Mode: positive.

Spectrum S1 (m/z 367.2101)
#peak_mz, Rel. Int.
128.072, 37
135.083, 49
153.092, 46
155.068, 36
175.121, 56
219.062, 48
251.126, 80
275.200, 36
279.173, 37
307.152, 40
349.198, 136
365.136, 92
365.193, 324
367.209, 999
Losses from the precursor: H2O to 349.198. Fragments with one fitting formula: 128.072 C6H10NO2+. tR 9.2 min.

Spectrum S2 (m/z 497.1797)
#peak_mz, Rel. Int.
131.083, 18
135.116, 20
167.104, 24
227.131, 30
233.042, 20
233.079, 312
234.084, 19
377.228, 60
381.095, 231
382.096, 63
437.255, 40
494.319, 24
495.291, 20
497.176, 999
Ion C25H30NaO9+, likely [M+Na]+ of C25H30O9; structure open. This scan alone may not settle the call. tR 10.4 min.
Peaks: 497.176 C25H30NaO9+ precursor; 381.095 C19H18NaO7+; 167.104 C8H16NaO2+

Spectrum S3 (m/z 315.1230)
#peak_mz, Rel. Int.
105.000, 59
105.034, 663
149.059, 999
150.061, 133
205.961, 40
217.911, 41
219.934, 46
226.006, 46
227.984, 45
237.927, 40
Likely Diethylene glycol dibenzoate, O=C(OCCOCCOC(=O)c1ccccc1)c1ccccc1 (C18H18O5, [M+H]+). This scan alone may not settle the call. tR 1.8 min.
Structure candidates for C18H18O5 [M+H]+, most likely first: Diethylene glycol dibenzoate, O=C(OCCOCCOC(=O)c1ccccc1)c1ccccc1: 0.83; other: 0.17
Peaks: 149.059 C9H9O2+ (*CCOC(=O)c1ccccc1); 105.034 C7H5O+ benzoyl

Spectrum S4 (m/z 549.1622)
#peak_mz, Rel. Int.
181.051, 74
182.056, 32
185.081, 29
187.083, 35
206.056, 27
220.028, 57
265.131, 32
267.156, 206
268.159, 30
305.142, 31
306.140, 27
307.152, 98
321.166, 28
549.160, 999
Best ion formula, uncertain: C24H30NaO13+. This ion alone may not settle the call. tR 9.0 min.
Peaks: 549.160 C24H30NaO13+ precursor; 305.142 C17H21O5+; 265.131 C11H21O7+; 185.081 C9H13O4+; 181.051 C9H9O4+

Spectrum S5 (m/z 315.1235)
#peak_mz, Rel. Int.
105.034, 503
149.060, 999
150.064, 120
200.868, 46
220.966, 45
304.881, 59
Likely Diethylene glycol dibenzoate, O=C(OCCOCCOC(=O)c1ccccc1)c1ccccc1 or a close isomer (C18H18O5, [M+H]+). tR 0.1 min.
Structure candidates for C18H18O5 [M+H]+, most likely first: Diethylene glycol dibenzoate, O=C(OCCOCCOC(=O)c1ccccc1)c1ccccc1: 0.42; other: 0.58
Peaks: 149.060 C9H9O2+; 105.034 C7H5O+

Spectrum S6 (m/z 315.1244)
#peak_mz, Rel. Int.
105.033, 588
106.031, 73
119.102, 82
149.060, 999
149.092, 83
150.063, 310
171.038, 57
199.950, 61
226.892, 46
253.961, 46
Likely Diethylene glycol dibenzoate, O=C(OCCOCCOC(=O)c1ccccc1)c1ccccc1 or a close isomer (C18H18O5, [M+H]+). tR 2.9 min.
Structure candidates for C18H18O5 [M+H]+, most likely first: Diethylene glycol dibenzoate, O=C(OCCOCCOC(=O)c1ccccc1)c1ccccc1: 0.46; other: 0.54
Peaks: 149.060 C9H9O2+; 105.033 C7H5O+

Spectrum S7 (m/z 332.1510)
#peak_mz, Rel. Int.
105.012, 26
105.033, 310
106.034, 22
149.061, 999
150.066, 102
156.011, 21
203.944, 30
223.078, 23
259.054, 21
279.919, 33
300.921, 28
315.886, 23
Best ion formula, uncertain: C18H22NO5+. This ion alone may not settle the call. tR 0.2 min.
Peaks: 149.061 C9H9O2+; 105.033 C7H5O+

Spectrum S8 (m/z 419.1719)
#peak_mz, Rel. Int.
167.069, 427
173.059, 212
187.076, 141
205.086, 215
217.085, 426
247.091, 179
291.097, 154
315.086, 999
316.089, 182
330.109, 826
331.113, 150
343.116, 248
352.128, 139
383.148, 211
Likely syringaresinol, COc1cc(C2OCC3C(c4cc(OC)c(O)c(OC)c4)OCC23)cc(OC)c1O or a close isomer (C22H26O8, [M+H]+). tR 8.7 min.
Structure candidates for C22H26O8 [M+H]+, most likely first: syringaresinol, COc1cc(C2OCC3C(c4cc(OC)c(O)c(OC)c4)OCC23)cc(OC)c1O: 0.41; other: 0.59
Peaks: 383.148 C22H23O6+; 343.116 C19H19O6+; 315.086 C17H15O6+; 217.085 C13H13O3+; 205.086 C12H13O3+; 187.076 C12H11O2+; 173.059 C11H9O2+; 167.069 C9H11O3+

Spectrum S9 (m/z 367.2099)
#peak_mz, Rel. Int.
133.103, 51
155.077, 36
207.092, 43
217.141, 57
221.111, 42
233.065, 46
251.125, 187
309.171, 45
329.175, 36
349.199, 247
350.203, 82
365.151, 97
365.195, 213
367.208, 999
Losses from the precursor: H2O to 349.199. tR 9.2 min.

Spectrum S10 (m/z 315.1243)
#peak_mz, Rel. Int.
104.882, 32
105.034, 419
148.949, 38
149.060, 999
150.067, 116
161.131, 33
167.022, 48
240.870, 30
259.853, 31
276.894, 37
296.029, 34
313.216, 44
Likely Diethylene glycol dibenzoate, O=C(OCCOCCOC(=O)c1ccccc1)c1ccccc1 or a close isomer (C18H18O5, [M+H]+). tR 3.4 min.
Structure candidates for C18H18O5 [M+H]+, most likely first: Diethylene glycol dibenzoate, O=C(OCCOCCOC(=O)c1ccccc1)c1ccccc1: 0.47; other: 0.53
Peaks: 149.060 C9H9O2+; 105.034 C7H5O+

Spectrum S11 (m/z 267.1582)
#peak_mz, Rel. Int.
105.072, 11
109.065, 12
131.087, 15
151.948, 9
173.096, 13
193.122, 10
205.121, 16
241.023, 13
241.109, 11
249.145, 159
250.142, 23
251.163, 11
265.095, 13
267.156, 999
Best ion formula, uncertain: C15H23O4+. This scan alone may not settle the call. tR 8.9 min.

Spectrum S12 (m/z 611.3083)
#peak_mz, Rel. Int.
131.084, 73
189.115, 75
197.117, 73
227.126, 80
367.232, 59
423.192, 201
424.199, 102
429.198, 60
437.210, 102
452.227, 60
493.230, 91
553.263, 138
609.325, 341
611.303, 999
Best ion formula, uncertain: C29H48NaO12+. This ion alone may not settle the call. tR 10.3 min.
Peaks: 611.303 C29H48NaO12+ precursor; 437.210 C21H34NaO8+; 429.198 C17H33O12+; 367.232 C17H35O8+; 197.117 C11H17O3+

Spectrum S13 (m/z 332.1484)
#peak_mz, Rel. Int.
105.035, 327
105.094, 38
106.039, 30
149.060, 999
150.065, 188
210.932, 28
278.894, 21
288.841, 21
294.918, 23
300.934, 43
Likely Diethylene glycol dibenzoate, O=C(OCCOCCOC(=O)c1ccccc1)c1ccccc1 (C18H18O5, [M+NH4]+). This scan alone may not settle the call. tR 3.7 min.
Structure candidates for C18H18O5 [M+NH4]+, most likely first: Diethylene glycol dibenzoate, O=C(OCCOCCOC(=O)c1ccccc1)c1ccccc1: 0.85; other: 0.15
Peaks: 149.060 C9H9O2+ (*CCOC(=O)c1ccccc1); 105.035 C7H5O+ benzoyl

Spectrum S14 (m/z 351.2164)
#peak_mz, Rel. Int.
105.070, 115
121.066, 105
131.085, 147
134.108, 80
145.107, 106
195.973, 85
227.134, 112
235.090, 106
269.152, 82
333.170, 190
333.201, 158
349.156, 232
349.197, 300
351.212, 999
Best ion formula, uncertain: C20H31O5+. tR 9.2 min.

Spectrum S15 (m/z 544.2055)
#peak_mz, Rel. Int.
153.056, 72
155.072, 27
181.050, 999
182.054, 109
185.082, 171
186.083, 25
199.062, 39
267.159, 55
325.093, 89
[M+NH4]+ of C24H30O13; a weak lead is COc1cc(C(=O)OCC2OC(Oc3cc(OC)c(OC)c(OC)c3)C(O)C(O)C2O)cc(OC)c1O or something close to it. tR 9.0 min.
Structure candidates for C24H30O13 [M+NH4]+, most likely first: COc1cc(C(=O)OCC2OC(Oc3cc(OC)c(OC)c(OC)c3)C(O)C(O)C2O)cc(OC)c1O: 0.38; other: 0.62
Peaks: 325.093 C15H17O8+; 267.159 C15H23O4+; 185.082 C9H13O4+; 181.050 C9H9O4+; 153.056 C8H9O3+

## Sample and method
Species named by the depositors: Colostethus panamansis
Instrument: maXis
Medium: R2A broth
Setting: ventral skin
Extract: ethyl acetate
Dataset: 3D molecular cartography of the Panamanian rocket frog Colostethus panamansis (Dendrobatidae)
